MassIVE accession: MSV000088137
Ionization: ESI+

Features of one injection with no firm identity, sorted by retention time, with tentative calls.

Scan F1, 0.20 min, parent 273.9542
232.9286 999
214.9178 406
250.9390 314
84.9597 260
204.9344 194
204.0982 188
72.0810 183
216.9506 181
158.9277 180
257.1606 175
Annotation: Likely inorganic or metal-containing ion. Estimated probability 0.80.

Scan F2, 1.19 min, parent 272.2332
272.2332 999 C14H30N3O2+ precursor
100.0757 975 C5H10NO+ (loss of C9H20N2O)
172.0605 214
116.0708 178 C5H10NO2+ (loss of C9H20N2)
156.1384 165 C9H18NO+ (loss of C5H12N2O)
72.0810 163 C4H10N+
118.0500 140
86.0965 103 C5H12N+ (loss of C9H18N2O2)
129.1025 90 C6H13N2O+ (loss of C8H17NO)
70.0654 83 C4H8N+
Annotation: C14H30N3O2+; most likely C14H29N3O2 as [M+H]+. No structure assigned. Estimated probability 0.86.

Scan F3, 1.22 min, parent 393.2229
149.0235 999 C8H5O3+
309.1813 561 C16H25N2O4+ (loss of CH8O4)
116.0706 472 C5H10NO2+
150.0270 420
86.0965 329 C5H12N+
128.1072 324 C7H14NO+
72.0810 270 C4H10N+
84.0809 227 C5H10N+
57.0704 173 C4H9+
120.0811 171 C8H10N+
Annotation: Best ion formula, uncertain: C17H33N2O8+. This scan alone may not settle the call. Estimated probability 0.72.

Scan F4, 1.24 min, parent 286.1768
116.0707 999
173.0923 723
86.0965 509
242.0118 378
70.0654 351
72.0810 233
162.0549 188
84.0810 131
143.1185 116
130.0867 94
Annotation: Fragments with one fitting formula: 173.0923 C7H13N2O3+, 143.1185 C7H15N2O+, 130.0867 C6H12NO2+, 116.0707 C5H10NO2+, 86.0965 C5H12N+, 84.0810 C5H10N+, 72.0810 C4H10N+, 70.0654 C4H8N+. Commonly read as 86.0965 (leucine or isoleucine immonium), 70.0654 (proline immonium), though other structures fit. No formula scored well. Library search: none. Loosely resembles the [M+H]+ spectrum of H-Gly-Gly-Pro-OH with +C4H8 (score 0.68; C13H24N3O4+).

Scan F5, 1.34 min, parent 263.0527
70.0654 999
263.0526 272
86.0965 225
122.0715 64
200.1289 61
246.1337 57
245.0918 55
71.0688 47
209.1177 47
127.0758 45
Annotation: Fragments with one fitting formula: 122.0715 C6H8N3+, 86.0965 C5H12N+, 70.0654 C4H8N+. Commonly read as 86.0965 (leucine or isoleucine immonium), 70.0654 (proline immonium), though other structures fit. No formula scored well. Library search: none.

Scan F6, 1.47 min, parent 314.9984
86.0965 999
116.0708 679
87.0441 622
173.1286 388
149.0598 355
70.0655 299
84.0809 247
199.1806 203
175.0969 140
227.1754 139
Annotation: Fragments with one fitting formula: 87.0441 C4H7O2+, 86.0965 C5H12N+, 84.0809 C5H10N+, 70.0655 C4H8N+. Commonly read as 86.0965 (leucine or isoleucine immonium), 84.0809 (lysine or pipecolate immonium), 70.0655 (proline immonium), though other structures fit. No formula scored well. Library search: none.

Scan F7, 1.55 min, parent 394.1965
120.0809 999 C8H10N+
219.1491 729 C13H19N2O+ (loss of C6H9NO5)
72.0810 362 C4H10N+
247.1442 238 C14H19N2O2+ (loss of C5H9NO4)
275.1599 224 C12H23N2O5+ (loss of C7H5NO)
86.0965 219 C5H12N+
116.0707 181 C5H10NO2+
233.1492 150 C10H21N2O4+ (loss of C9H7NO2)
148.0606 142 C5H10NO4+
70.0654 133 C4H8N+
Annotation: [M+H]+ of C19H27N3O6; a weak lead is Val-Phe-Glu, CC(C)C(N)C(=O)NC(Cc1ccccc1)C(=O)NC(CCC(=O)O)C(=O)O or something close to it. Estimated probability 0.52.
Possible structures for C19H27N3O6 [M+H]+ (probability): Val-Phe-Glu, CC(C)C(N)C(=O)NC(Cc1ccccc1)C(=O)NC(CCC(=O)O)C(=O)O: 52%; something else: 48%

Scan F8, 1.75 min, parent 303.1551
118.0500 999 C4H8NO3+ (loss of C9H15NO3)
86.0965 711 C5H12N+
179.0704 386 C10H11O3+ (loss of C3H12N2O3)
215.0916 229 C10H15O5+ (loss of C3H8N2O)
199.1809 154
84.0809 143 C5H10N+
139.0393 121 C7H7O3+ (loss of C6H16N2O3)
158.1177 112 C8H16NO2+ (loss of C5H7NO4)
70.0655 109 C4H8N+
167.0705 106 C9H11O3+ (loss of C4H12N2O3)
Annotation: Best ion formula, uncertain: C13H23N2O6+. Likely class: Carboxylic acids and derivatives. Estimated probability 0.83.
Possible structures for C13H19NO6 [M+NH4]+ (probability): CC(C)CC(NC=C1C(=O)OC(C)(C)OC1=O)C(=O)O: 14%; something else: 86%

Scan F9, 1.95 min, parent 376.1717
86.0965 999 C5H12N+
132.1022 482 C6H14NO2+
173.0559 303 C6H9N2O4+
116.0707 165 C5H10NO2+
155.0451 159 C6H7N2O3+
217.0818 145 C8H13N2O5+ (loss of C7H13NO3)
116.0344 114 C4H6NO3+
120.0809 88 C8H10N+
286.1396 87 C12H20N3O5+ (loss of C3H6O3)
219.1340 85 C9H19N2O4+ (loss of C6H7NO4)
Annotation: C15H26N3O8+; most likely C15H25N3O8 as [M+H]+. No structure assigned. Estimated probability 0.74.
Possible structures for C15H25N3O8 [M+H]+ (probability): Asp-Glu-Ile, CCC(C)C(NC(=O)C(CCC(=O)O)NC(=O)C(N)CC(=O)O)C(=O)O: 11%; Glu-Asp-Ile, CCC(C)C(NC(=O)C(CC(=O)O)NC(=O)C(N)CCC(=O)O)C(=O)O: 11%; CC(C)CC(NC(=O)C(CC(C(=O)O)C(=O)O)NC(=O)C(C)N)C(=O)O (in silico): 4%; CCC(C)C(NC(=O)C(CC(=O)O)NC(=O)CNC(=O)C(C)O)C(=O)O (in silico): 3%; something else: 71%

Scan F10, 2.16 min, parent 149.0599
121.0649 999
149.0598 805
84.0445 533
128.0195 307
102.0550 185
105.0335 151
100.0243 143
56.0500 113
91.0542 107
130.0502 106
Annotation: Ion formula C9H9O2+; adduct and structure open. This scan alone may not settle the call.

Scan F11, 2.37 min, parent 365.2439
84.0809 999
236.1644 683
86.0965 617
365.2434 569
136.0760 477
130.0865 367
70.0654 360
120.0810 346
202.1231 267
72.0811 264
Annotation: Formula candidates: C20H33N2O4+, score 0.80. The first would be C20H32N2O4 as [M+H]+. Under C20H33N2O4+: fragments: 236.1644 C14H22NO2+, 202.1231 C13H16NO+, 136.0760 C8H10NO+, 130.0865 C6H12NO2+, 120.0810 C8H10N+, 86.0965 C5H12N+, 84.0809 C5H10N+, 72.0811 C4H10N+, 70.0654 C4H8N+. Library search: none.

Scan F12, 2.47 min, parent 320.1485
182.1179 999 C10H16NO2+ (loss of C7H6O3)
320.1491 514 C17H22NO5+ precursor
116.0708 321 C5H10NO2+
129.1025 320
120.0810 279 C8H10N+
82.0653 153 C5H8N+
183.1212 131
70.0654 124 C4H8N+
72.0810 116 C4H10N+
136.0760 116 C8H10NO+ (loss of C9H12O4)
Annotation: Best ion formula, uncertain: C17H22NO5+. Estimated probability 0.65.
Possible structures for C17H21NO5 [M+H]+ (probability): COC(=O)C1C(OC(=O)c2cccc(O)c2)CC2CCC1N2C: 38%; COC(=O)C1C(OC(=O)c2ccc(O)cc2)CC2CCC1N2C: 15%; something else: 47%

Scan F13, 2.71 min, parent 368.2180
182.0815 999 C9H12NO3+ (loss of C9H18N2O2)
164.0706 574 C9H10NO2+
182.1179 381 C10H16NO2+ (loss of C8H14N2O3)
126.0916 264 C7H12NO+
124.0759 170 C7H10NO+
84.0809 143 C5H10N+
70.0654 142 C4H8N+
183.0846 122
86.0965 120 C5H12N+
296.1858 114 C16H26NO4+ (loss of C2H4N2O)
Annotation: Best ion formula, uncertain: C18H30N3O5+. Another ion of the same compound would help confirm this. Estimated probability 0.68.

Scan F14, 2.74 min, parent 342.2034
86.0965 999 C5H12N+
167.0704 536 C9H11O3+ (loss of C7H17N3O2)
72.0811 532 C4H10N+
132.0770 490 C4H10N3O2+
185.1652 477 C10H21N2O+ (loss of C6H7NO4)
342.2024 409 C16H28N3O5+ precursor
132.1022 363 C6H14NO2+
116.0708 296 C5H10NO2+
213.1600 244 C11H21N2O2+ (loss of C5H7NO3)
118.0864 216 C5H12NO2+
Annotation: Best ion formula, uncertain: C16H28N3O5+. Another ion of the same compound would help confirm this. Estimated probability 0.87.

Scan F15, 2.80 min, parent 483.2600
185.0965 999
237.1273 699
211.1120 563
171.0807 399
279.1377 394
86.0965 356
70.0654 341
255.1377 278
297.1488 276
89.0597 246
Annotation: Fragments with one fitting formula: 89.0597 C4H9O2+, 86.0965 C5H12N+, 70.0654 C4H8N+. Commonly read as 89.0597 (polyethylene glycol unit), 86.0965 (leucine or isoleucine immonium), 70.0654 (proline immonium), though other structures fit. Formula candidates: C26H35N4O5+, score 0.34. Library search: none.

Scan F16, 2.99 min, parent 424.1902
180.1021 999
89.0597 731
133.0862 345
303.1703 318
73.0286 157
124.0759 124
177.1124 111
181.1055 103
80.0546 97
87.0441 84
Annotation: Fragments with one fitting formula: 133.0862 C6H13O3+, 124.0759 C7H10NO+, 89.0597 C4H9O2+, 87.0441 C4H7O2+, 73.0286 C3H5O2+. Commonly read as 133.0862 (polyethylene glycol unit), 89.0597 (polyethylene glycol unit), though other structures fit. Formula candidates: C20H30N3O5S+, score 0.40. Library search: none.

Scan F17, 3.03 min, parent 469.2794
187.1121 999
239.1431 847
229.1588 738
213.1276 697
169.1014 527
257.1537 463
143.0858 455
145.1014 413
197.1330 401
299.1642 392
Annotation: Fragments with one fitting formula: 169.1014 C13H13+, 145.1014 C11H13+, 143.0858 C11H11+. No formula scored well. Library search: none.

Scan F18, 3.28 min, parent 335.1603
257.1285 999 C15H17N2O2+ (loss of C2H6O3)
285.1235 817 C16H17N2O3+ (loss of CH6O2)
303.1339 679 C16H19N2O4+ (loss of CH4O)
210.1127 351 C11H16NO3+ (loss of C6H7NO2)
166.0863 230 C9H12NO2+ (loss of C8H11NO3)
258.1320 167
304.1378 160
286.1270 150
213.1274 148 C15H17O+ (loss of C2H6N2O4)
243.1126 119 C14H15N2O2+ (loss of C3H8O3)
Annotation: C17H23N2O5+; most likely C17H22N2O5 as [M+H]+. No structure assigned. Estimated probability 0.85.

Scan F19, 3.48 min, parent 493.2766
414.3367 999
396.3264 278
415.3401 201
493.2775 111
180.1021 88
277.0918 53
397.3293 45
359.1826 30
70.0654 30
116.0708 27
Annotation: Best ion formula, uncertain: C25H42NaO8+. This scan alone may not settle the call. Much of the strong signal is not assigned to this ion.

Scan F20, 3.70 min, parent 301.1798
180.1021 999
223.1482 839 C17H19+ (loss of C2H6O3)
213.1640 535 C16H21+ (loss of C3H4O3)
197.1329 433 C15H17+ (loss of C4H8O3)
124.0760 240
224.1514 219
265.1585 219 C19H21O+ (loss of 2 H2O)
283.1693 200 C19H23O2+ (loss of H2O)
247.1483 170 C19H19+ (loss of 3 H2O)
199.1488 156 C15H19+ (loss of C4H6O3)
Annotation: C19H25O3+; most likely C19H24O3 as [M+H]+. No structure assigned. Estimated probability 0.84.
Possible structures for C19H24O3 [M+H]+ (probability): Cc1ccc2c(c1)C=CC(C)C2CCC1CC(O)CC(=O)O1: 46%; something else: 54%

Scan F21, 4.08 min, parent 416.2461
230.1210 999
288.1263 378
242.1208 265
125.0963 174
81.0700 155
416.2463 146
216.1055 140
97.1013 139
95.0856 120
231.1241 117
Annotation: Formula candidates: C21H38NO5S+, score 0.83. The first would be C21H37NO5S as [M+H]+. Under C21H38NO5S+: peaks explained: 288.1263 C13H22NO4S+, 242.1208 C12H20NO2S+, 230.1210 C11H20NO2S+, 216.1055 C10H18NO2S+, 125.0963 C8H13O+, 97.1013 C7H13+, 95.0856 C7H11+, 81.0700 C6H9+. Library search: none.

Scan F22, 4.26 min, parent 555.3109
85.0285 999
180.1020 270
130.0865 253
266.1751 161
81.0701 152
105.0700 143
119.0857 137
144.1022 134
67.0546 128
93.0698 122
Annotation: Fragments with one fitting formula: 144.1022 C7H14NO2+, 130.0865 C6H12NO2+, 119.0857 C9H11+, 105.0700 C8H9+, 93.0698 C7H9+, 85.0285 C4H5O2+, 81.0701 C6H9+, 67.0546 C5H7+. Formula candidates: C28H47N2O7S+, score 0.20. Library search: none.

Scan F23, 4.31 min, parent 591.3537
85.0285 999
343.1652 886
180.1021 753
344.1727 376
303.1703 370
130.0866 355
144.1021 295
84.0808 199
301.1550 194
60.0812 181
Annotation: Fragments with one fitting formula: 144.1021 C7H14NO2+, 130.0866 C6H12NO2+, 85.0285 C4H5O2+, 84.0808 C5H10N+, 60.0812 C3H10N+. Commonly read as 85.0285 (the acylcarnitine marker), 84.0808 (lysine or pipecolate immonium), though other structures fit. Formula candidates: C34H47N4O5+, score 0.11. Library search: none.

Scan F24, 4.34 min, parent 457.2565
457.2561 999 C25H38NaO6+ precursor
341.1721 401 C19H26NaO4+ (loss of C6H12O2)
95.0855 319 C7H11+
81.0701 270 C6H9+
149.0965 238 C10H13O+
323.1617 233 C19H24NaO3+ (loss of C6H14O3)
133.1014 214 C10H13+
109.1014 204 C8H13+
107.0857 201 C8H11+
135.1169 174 C10H15+
Annotation: Best ion formula, uncertain: C25H38NaO6+. Estimated probability 0.81.

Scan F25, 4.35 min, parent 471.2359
381.3154 999
399.3260 828
311.1617 743 C18H24NaO3+ (loss of C7H12O4)
355.1514 701 C19H24NaO5+ (loss of C6H12O2)
471.2357 681 C25H36NaO7+ precursor
382.3185 598
400.3293 507
109.1013 468 C8H13+
417.3362 343
81.0700 334 C6H9+
Annotation: C25H36NaO7+; most likely C25H36O7 as [M+Na]+. No structure assigned. Another ion of the same compound would help confirm this. Estimated probability 0.84.

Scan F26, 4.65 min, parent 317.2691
69.0701 999 C5H9+
97.1012 800 C7H13+
83.0856 779 C6H11+
109.1013 635 C8H13+
81.0699 630 C6H9+
95.0855 586 C7H11+
113.0598 526 C6H9O2+
97.0648 467 C6H9O+
111.1170 464 C8H15+
133.1013 375 C10H13+ (loss of C8H24O4)
Annotation: Likely 9,10-Dihydroxystearic acid, CCCCCCCCC(O)C(O)CCCCCCCC(=O)O or a close isomer (C18H36O4, [M+H]+). Estimated probability 0.82.

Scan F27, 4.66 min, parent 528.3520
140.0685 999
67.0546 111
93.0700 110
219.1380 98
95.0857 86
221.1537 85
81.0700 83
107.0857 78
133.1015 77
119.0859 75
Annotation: Fragments with one fitting formula: 133.1015 C10H13+, 119.0859 C9H11+, 107.0857 C8H11+, 95.0857 C7H11+, 93.0700 C7H9+, 81.0700 C6H9+, 67.0546 C5H7+. No formula scored well. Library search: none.

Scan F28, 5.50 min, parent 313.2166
149.0599 999 C9H9O2+ (loss of C12H20)
95.0856 553 C7H11+
313.2165 361 C21H29O2+ precursor
217.1228 242 C14H17O2+ (loss of C7H12)
219.1382 205 C14H19O2+ (loss of C7H10)
257.1538 179 C17H21O2+ (loss of C4H8)
105.0337 176 C7H5O+
193.1228 165 C12H17O2+ (loss of C9H12)
233.1541 131 C15H21O2+ (loss of C6H8)
81.0700 118 C6H9+
Annotation: Ion formula C21H29O2+; adduct and structure open. Estimated probability 1.00.
Possible structures (probability): 11-Hydroxy-THC, CCCCCc1cc(O)c2c(c1)OC(C)(C)C1CCC(CO)=CC21 as [M+H-H2O]+: 30%; CCCCCc1cc(O)c2c(c1)OC(C)(C1CC=C(C)C1)C=C2 as [M+H]+: 12%; C=C(C)C1CCC(C)=C2Oc3cc(CCCCC)cc(O)c3C21 as [M+H]+: 11%; C=C1COc2cc(CCCCC)cc(O)c2C2C=C(C)CCC12 as [M+H]+: 6%; something else: 41%

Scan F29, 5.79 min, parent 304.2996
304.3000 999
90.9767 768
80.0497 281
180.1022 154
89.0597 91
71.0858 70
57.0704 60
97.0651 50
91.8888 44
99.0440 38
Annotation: Ion formula C21H38N+; adduct and structure open. This scan alone may not settle the call.
